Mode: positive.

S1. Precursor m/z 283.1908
239.175 ... 100
247.169 ... 92 = C16H23O2+
119.049 ... 85 = C8H7O+
265.180 ... 66 = C16H25O3+
199.108 ... 54
181.097 ... 49
237.185 ... 46 = C15H25O2+
219.174 ... 44 = C15H23O+
109.101 ... 40 = C8H13+
155.107 ... 28 = C9H15O2+
Call: Ion formula probably C16H27O4+. (p = 0.90). RT = 6.4 min

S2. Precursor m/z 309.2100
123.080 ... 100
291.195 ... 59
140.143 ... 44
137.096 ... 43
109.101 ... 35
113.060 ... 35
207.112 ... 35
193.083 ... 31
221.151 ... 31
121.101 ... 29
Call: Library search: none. No formula scored well. By mass alone: 140.143 C9H18N+, 121.101 C9H13+, 109.101 C8H13+. RT = 6.5 min

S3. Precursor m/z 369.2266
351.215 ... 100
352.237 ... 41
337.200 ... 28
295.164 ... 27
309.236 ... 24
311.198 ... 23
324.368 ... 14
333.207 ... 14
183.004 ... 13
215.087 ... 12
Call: Ion formula probably C20H33O6+. Some main peaks are unassigned, so the spectrum may be mixed. RT = 6.3 min

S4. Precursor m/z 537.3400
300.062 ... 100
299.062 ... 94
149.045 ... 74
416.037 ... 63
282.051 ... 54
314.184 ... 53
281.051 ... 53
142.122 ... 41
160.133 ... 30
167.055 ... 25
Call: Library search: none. No formula scored well. RT = 6.5 min

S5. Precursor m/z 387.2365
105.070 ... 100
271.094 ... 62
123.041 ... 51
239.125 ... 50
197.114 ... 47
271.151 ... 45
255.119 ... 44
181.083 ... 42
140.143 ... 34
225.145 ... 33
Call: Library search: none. No formula scored well. By mass alone: 140.143 C9H18N+, 105.070 C8H9+. RT = 6.5 min

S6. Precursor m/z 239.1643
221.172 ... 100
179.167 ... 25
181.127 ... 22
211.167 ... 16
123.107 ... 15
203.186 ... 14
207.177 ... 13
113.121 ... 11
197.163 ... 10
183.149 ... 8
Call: Ion formula C14H23O3+; adduct and structure open. This scan alone may not settle the call. Some main peaks are unassigned, so the spectrum may be mixed. RT = 5.9 min

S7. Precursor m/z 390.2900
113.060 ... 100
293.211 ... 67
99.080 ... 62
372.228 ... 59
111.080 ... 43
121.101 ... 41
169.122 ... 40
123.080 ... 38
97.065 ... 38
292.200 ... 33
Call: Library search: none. No formula scored well. By mass alone: 121.101 C9H13+. RT = 6.1 min

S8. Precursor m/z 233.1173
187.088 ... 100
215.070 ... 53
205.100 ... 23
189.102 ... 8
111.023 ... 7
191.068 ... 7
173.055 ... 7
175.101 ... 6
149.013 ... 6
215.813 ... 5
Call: Ion formula C14H17O3+; adduct and structure open. This scan alone may not settle the call. Some main peaks are unassigned, so the spectrum may be mixed. RT = 5.8 min

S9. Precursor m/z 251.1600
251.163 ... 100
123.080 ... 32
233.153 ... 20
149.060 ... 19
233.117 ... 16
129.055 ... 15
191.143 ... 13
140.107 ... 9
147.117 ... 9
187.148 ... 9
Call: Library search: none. No formula scored well. RT = 6.2 min

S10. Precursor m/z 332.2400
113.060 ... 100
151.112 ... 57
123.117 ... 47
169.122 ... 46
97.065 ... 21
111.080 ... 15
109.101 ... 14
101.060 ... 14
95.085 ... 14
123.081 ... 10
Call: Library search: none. No formula scored well. By mass alone: 123.117 C9H15+, 123.081 C8H11O+, 109.101 C8H13+, 95.085 C7H11+. RT = 5.9 min

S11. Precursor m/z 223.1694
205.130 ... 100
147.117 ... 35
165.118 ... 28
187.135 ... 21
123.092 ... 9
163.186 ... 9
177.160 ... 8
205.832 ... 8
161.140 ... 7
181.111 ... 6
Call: Ion formula C14H23O2+; adduct and structure open. This scan alone may not settle the call. Some main peaks are unassigned, so the spectrum may be mixed. RT = 6.0 min

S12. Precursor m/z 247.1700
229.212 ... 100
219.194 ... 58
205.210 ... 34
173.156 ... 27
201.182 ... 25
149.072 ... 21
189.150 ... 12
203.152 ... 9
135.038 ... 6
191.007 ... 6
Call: Ion formula probably C16H23O2+. This scan alone may not settle the call. Some main peaks are unassigned, so the spectrum may be mixed. RT = 6.6 min

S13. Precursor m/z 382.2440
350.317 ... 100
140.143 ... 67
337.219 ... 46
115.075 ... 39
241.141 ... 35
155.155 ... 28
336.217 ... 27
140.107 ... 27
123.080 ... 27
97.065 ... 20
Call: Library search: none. No formula scored well. By mass alone: 155.155 C9H19N2+, 140.143 C9H18N+. RT = 5.7 min

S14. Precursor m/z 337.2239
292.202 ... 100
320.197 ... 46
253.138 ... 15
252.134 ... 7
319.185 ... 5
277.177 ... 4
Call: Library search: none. Formula candidates: C17H29N4O3+, score 0.81. Top candidate: [M+H]+ of C17H28N4O3. Under C17H29N4O3+: peaks explained: 320.197 C17H26N3O3+, 292.202 C16H26N3O2+, 252.134 C12H18N3O3+. Losses from the precursor: NH3 to 320.197, CH3NO to 292.202. RT = 6.1 min

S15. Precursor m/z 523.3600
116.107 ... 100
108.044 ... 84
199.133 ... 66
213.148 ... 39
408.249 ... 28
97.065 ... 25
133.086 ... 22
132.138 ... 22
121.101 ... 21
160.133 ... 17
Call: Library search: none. Formula candidates: C25H51N2O9+, score 0.08. By mass alone: 132.138 C7H18NO+, 121.101 C9H13+. RT = 6.4 min

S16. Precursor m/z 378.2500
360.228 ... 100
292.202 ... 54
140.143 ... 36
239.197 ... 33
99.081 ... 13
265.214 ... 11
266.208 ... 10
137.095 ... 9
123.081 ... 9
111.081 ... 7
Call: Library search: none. No formula scored well. By mass alone: 140.143 C9H18N+, 123.081 C8H11O+. RT = 5.9 min

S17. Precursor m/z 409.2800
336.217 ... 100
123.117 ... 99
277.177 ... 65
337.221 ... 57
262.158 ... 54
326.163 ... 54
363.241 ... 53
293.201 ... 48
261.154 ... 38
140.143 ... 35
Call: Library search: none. Formula candidates: C21H37N4O4+, score 0.09. By mass alone: 140.143 C9H18N+, 123.117 C9H15+. RT = 6.4 min

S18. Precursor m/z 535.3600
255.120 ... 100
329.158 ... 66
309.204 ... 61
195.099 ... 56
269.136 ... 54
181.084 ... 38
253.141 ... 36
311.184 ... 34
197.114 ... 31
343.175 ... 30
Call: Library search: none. No formula scored well. RT = 5.6 min

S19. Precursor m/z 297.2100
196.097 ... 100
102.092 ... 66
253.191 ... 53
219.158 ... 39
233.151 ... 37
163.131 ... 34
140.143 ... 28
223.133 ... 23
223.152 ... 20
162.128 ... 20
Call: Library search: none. No formula scored well. By mass alone: 162.128 C11H16N+, 140.143 C9H18N+. RT = 6.1 min

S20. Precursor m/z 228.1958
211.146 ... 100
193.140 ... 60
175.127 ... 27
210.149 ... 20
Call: Ion formula C13H26NO2+; adduct and structure open. This scan alone may not settle the call. Some main peaks are unassigned, so the spectrum may be mixed. RT = 6.3 min

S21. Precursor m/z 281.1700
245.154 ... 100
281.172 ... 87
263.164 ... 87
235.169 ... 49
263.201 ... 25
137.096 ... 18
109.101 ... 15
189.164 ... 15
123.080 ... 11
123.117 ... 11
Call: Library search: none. No formula scored well. By mass alone: 123.117 C9H15+, 109.101 C8H13+. RT = 6.6 min

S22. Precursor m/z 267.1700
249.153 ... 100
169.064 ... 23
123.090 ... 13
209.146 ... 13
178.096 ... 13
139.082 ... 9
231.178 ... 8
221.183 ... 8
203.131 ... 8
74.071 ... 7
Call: Ion formula probably C14H23N2O3+. Some main peaks are unassigned, so the spectrum may be mixed. RT = 6.6 min

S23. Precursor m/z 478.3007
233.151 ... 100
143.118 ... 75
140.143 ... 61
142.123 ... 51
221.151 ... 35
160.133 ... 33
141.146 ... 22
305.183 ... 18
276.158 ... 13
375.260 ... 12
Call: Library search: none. No formula scored well. By mass alone: 140.143 C9H18N+. RT = 5.8 min

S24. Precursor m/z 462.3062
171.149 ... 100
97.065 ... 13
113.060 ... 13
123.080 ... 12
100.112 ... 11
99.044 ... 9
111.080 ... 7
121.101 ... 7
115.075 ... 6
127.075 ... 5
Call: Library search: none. No formula scored well. By mass alone: 121.101 C9H13+, 100.112 C6H14N+. RT = 6.0 min

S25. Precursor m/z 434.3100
333.192 ... 100 = C16H29O7+
97.065 ... 15 = C6H9O+
123.080 ... 11 = C8H11O+
113.060 ... 7 = C6H9O2+
99.080 ... 7 = C6H11O+
99.044 ... 7 = C5H7O2+
125.096 ... 6 = C8H13O+
434.306 ... 6
95.086 ... 6 = C7H11+
371.215 ... 5
Call: Ion formula probably C22H44NO7+. (p = 0.51). RT = 6.4 min

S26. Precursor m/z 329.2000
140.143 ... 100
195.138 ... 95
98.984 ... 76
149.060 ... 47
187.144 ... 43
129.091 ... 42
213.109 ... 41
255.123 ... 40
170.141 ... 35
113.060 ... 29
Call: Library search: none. No formula scored well. By mass alone: 140.143 C9H18N+. RT = 6.5 min

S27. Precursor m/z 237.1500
237.148 ... 100 = C14H21O3+ precursor
195.036 ... 44
116.968 ... 25
179.107 ... 25 = C11H15O2+
219.138 ... 21 = C14H19O2+
195.138 ... 18 = C12H19O2+
177.127 ... 15 = C12H17O+
219.174 ... 14
123.080 ... 12 = C8H11O+
137.096 ... 11 = C9H13O+
Call: Ion formula probably C14H21O3+. (p = 0.85). RT = 5.7 min

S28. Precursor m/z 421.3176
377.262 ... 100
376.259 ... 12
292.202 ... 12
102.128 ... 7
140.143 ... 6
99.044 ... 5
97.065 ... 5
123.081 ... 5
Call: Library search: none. No formula scored well. Losses from the precursor: C2H7N to 376.259. By mass alone: 140.143 C9H18N+, 102.128 C6H16N+. RT = 6.0 min

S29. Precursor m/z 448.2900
100.112 ... 100 = C6H14N+
97.065 ... 69 = C6H9O+
123.080 ... 67 = C8H11O+
385.230 ... 62
99.044 ... 49 = C5H7O2+
179.107 ... 48 = C11H15O2+
111.081 ... 46 = C7H11O+
113.060 ... 37 = C6H9O2+
101.060 ... 31 = C5H9O2+
115.075 ... 31 = C6H11O2+
Call: Ion formula probably C22H42NO8+. (p = 0.79). RT = 6.2 min

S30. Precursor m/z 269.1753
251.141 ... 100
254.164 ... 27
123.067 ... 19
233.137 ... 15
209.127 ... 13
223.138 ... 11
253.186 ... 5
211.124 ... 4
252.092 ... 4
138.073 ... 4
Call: Ion formula C15H25O4+; adduct and structure open. This scan alone may not settle the call. Some main peaks are unassigned, so the spectrum may be mixed. RT = 6.0 min

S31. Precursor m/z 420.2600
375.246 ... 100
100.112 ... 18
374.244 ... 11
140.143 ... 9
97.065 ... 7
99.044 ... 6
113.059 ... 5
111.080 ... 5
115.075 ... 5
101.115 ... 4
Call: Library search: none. No formula scored well. By mass alone: 140.143 C9H18N+, 100.112 C6H14N+. RT = 6.1 min

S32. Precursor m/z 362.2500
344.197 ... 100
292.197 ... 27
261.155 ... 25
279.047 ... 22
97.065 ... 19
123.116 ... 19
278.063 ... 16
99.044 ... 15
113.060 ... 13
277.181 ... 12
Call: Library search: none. No formula scored well. By mass alone: 123.116 C9H15+. RT = 6.5 min

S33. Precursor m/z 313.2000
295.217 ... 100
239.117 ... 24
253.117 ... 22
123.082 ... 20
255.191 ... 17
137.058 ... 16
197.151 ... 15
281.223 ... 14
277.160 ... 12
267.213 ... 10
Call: Ion formula probably C17H29O5+. This ion alone may not settle the call. Some main peaks are unassigned, so the spectrum may be mixed. RT = 5.6 min

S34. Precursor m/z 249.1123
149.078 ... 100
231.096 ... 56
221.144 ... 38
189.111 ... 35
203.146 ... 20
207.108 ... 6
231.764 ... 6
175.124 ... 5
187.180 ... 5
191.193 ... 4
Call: Ion formula C14H17O4+; adduct and structure open. This scan alone may not settle the call. Some main peaks are unassigned, so the spectrum may be mixed. RT = 6.0 min

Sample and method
Organism: Homo sapiens
Mass spectrometer: LTQ Orbitrap Velos
Treatment: mock infection
Method: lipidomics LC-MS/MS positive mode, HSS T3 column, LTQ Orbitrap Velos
Time: 0 h
Material: primary human airway epithelial cells
Data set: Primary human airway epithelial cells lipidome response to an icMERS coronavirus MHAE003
